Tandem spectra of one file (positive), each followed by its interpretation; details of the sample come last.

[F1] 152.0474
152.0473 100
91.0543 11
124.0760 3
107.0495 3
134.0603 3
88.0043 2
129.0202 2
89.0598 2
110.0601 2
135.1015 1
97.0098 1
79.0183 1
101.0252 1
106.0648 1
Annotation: By mass alone: 107.0495 C7H7O+, 91.0543 C7H7+, 89.0598 C4H9O2+, 79.0183 C5H3O+. RT = 5.2 min

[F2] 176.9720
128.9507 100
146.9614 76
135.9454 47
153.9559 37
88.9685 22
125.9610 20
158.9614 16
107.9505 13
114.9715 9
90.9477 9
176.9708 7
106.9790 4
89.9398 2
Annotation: Likely inorganic or metal-containing ion. RT = 5.2 min

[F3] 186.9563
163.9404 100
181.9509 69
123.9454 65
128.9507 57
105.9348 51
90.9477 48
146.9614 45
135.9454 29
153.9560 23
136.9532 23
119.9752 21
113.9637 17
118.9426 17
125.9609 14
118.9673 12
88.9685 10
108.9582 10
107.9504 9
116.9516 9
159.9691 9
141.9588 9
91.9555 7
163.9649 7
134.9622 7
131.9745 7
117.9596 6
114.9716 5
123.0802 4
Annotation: Likely inorganic or metal-containing ion. RT = 5.2 min

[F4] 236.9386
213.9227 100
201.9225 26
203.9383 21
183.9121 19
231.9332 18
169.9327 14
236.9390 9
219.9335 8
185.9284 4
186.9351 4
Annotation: Likely inorganic or metal-containing ion. RT = 5.2 min

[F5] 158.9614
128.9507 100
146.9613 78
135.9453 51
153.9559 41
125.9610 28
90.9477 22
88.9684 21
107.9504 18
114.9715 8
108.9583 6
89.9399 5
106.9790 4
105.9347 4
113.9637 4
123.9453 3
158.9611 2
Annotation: Likely inorganic or metal-containing ion. RT = 5.2 min

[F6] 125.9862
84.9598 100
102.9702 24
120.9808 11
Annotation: Reads as calcium adduct ion (CaC3H4NO2+). RT = 5.3 min

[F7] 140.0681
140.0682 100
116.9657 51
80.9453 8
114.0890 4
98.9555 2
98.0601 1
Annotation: Likely inorganic or metal-containing ion. RT = 5.3 min

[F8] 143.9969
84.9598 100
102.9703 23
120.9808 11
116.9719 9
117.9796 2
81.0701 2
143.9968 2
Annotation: Likely inorganic or metal-containing ion. RT = 5.3 min

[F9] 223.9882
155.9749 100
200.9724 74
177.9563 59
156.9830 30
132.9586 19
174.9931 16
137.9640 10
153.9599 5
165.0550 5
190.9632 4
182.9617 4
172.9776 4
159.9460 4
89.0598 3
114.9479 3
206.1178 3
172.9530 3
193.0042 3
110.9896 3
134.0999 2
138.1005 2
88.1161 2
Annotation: Likely inorganic or metal-containing ion. RT = 5.3 min

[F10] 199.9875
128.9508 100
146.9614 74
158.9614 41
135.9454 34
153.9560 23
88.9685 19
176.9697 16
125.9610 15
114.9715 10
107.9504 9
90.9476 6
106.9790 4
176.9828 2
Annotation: Likely inorganic or metal-containing ion. RT = 5.3 min

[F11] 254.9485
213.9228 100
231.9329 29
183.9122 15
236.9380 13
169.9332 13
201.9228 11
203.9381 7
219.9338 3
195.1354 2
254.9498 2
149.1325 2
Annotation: Likely inorganic or metal-containing ion. RT = 5.3 min

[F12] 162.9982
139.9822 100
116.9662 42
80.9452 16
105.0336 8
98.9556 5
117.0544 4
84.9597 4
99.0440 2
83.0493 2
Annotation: Likely inorganic or metal-containing ion. RT = 5.3 min

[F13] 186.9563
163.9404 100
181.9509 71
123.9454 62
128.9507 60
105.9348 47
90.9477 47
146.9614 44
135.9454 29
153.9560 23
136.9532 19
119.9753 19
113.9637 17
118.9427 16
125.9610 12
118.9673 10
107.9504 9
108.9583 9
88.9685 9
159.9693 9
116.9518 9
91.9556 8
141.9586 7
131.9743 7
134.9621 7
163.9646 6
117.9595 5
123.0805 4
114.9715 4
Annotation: Likely inorganic or metal-containing ion. RT = 5.3 min

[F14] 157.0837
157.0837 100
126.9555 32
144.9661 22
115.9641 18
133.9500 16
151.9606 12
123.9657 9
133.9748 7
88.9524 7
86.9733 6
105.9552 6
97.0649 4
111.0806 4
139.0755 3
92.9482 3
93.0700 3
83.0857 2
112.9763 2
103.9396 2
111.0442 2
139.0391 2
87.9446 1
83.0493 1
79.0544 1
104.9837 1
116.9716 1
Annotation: Composition C6H14NaO3+; not identified further. Another ion of the same compound would help confirm this. RT = 5.3 min

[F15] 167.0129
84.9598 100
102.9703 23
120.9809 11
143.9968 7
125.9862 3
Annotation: Likely inorganic or metal-containing ion. RT = 5.3 min
